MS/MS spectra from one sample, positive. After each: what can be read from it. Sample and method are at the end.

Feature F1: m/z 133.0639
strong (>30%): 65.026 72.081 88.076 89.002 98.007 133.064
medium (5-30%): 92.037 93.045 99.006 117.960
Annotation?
Small ions: 93.045 C5H5N2+, 72.081 C4H10N+. No formula scored well. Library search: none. Elutes at 446 s.

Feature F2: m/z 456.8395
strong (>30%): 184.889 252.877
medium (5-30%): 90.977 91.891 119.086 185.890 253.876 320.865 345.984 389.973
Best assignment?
Reads as inorganic or metal-containing ion. (p = 0.80). Elutes at 425 s.

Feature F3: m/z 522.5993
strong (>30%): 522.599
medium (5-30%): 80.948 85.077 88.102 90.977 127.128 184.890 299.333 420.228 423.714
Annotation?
Tentative composition C36H76N+. A better scan would help confirm this. Elutes at 446 s.

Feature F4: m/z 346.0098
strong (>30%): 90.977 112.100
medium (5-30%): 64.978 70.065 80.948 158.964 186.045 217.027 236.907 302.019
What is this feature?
Probably not a sample metabolite as such: iron adduct ion, FeC10H14N2O8+. A better scan would help confirm this. (p = 0.70). Elutes at 424 s.

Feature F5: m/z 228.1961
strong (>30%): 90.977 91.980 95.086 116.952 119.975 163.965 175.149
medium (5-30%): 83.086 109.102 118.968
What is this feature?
Tentative composition C13H26NO2+. Much of the strong signal is not assigned to this ion. Elutes at 415 s.

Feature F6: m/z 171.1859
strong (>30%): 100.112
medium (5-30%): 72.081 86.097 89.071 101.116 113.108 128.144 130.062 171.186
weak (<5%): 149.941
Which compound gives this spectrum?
Ion C10H23N2+, likely [M+H]+ of C10H22N2; structure open. (p = 0.87). Elutes at 454 s.
Peak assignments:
- 171.186 C10H23N2+ (precursor)
- 128.144 C8H18N+ (loss of C2H5N)
- 113.108 C6H13N2+ (loss of C4H10)
- 100.112 C6H14N+ (loss of C4H9N)
- 86.097 C5H12N+ (loss of C5H11N)
- 72.081 C4H10N+ (loss of C6H13N)

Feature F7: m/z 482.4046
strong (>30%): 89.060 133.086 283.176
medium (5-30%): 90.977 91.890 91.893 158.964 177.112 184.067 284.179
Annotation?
Ion C25H56NO7+, likely [M+NH4]+ of C25H52O7; structure open. (p = 0.87). Elutes at 454 s.
Peak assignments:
- 283.176 C12H27O7+ (loss of C13H29N)
Possible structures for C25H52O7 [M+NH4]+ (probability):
- 23% CCCCCCCCCCCCCOCCOCCOCCOCCOCCOCCO
- 9% CCCCCCCCCCCC(C)OCCOCCOCCOCCOCCOCCO (in silico)
- 68% none of these

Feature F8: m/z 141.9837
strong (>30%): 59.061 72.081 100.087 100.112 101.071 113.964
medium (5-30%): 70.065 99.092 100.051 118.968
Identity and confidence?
No formula scored well. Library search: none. Elutes at 438 s.

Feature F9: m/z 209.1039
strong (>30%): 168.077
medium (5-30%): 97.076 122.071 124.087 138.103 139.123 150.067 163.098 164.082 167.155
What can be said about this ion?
Tentative composition C9H13N4O2+. (p = 0.88). Elutes at 461 s.
Peak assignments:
- 168.077 C7H10N3O2+ (loss of C2H3N)
- 164.082 C8H10N3O+ (loss of CH3NO)
- 163.098 C8H11N4+ (loss of CH2O2)
- 150.067 C7H8N3O+ (loss of C2H5NO)
- 138.103 C7H12N3+ (loss of C2HNO2)
- 124.087 C6H10N3+ (loss of C3H3NO2)
- 122.071 C6H8N3+ (loss of C3H5NO2)
- 97.076 C5H9N2+ (loss of C4H4N2O2)

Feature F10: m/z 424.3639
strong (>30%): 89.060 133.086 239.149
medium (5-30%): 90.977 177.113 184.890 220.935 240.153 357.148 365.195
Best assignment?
Likely Laureth-5, CCCCCCCCCCCCOCCOCCOCCOCCOCCO or a close isomer (C22H46O6, [M+NH4]+). (p = 0.72). Elutes at 428 s.
Peak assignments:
- 239.149 C10H23O6+ (loss of C12H27N)
Possible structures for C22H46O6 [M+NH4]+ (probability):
- 24% Laureth-5, CCCCCCCCCCCCOCCOCCOCCOCCOCCO
- 14% CCCCCCCCCCC(C)OCCOCCOCCOCCOCCO
- 11% CCCCCCCCCC(CC)OCCOCCOCCOCCOCCO
- 51% none of these

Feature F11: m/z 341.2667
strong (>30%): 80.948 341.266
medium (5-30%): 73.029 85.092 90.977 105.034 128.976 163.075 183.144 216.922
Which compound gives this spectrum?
Composition C18H38NaO4+; not identified further. Another ion of the same compound would help confirm this. Elutes at 421 s.

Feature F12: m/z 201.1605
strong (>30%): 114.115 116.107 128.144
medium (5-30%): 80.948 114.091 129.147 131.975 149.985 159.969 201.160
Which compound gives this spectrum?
Small ions: 128.144 C8H18N+, 116.107 C6H14NO+, 114.091 C6H12NO+. Candidate ion formulas, none certain: C10H21N2O2+ (57% of fragment height). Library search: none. Elutes at 421 s.

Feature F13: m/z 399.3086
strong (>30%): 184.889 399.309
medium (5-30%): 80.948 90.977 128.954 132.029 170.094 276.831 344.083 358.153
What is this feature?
Composition C21H44NaO5+; not identified further. Another ion of the same compound would help confirm this. Much of the strong signal is not assigned to this ion. Elutes at 441 s.

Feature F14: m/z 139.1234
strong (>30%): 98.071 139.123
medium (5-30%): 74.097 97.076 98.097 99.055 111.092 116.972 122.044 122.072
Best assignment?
Tentative composition C8H15N2+. This spectrum alone may not be enough to confirm it. Elutes at 442 s.

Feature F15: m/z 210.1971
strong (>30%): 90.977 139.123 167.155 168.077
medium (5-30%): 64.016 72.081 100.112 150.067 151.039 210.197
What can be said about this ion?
Tentative composition C12H24N3+. Much of the strong signal is not assigned to this ion. Elutes at 422 s.

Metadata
MS platform: Q Exactive
Run type: blank
Title: Nicotine Feeding Response Metabolomics
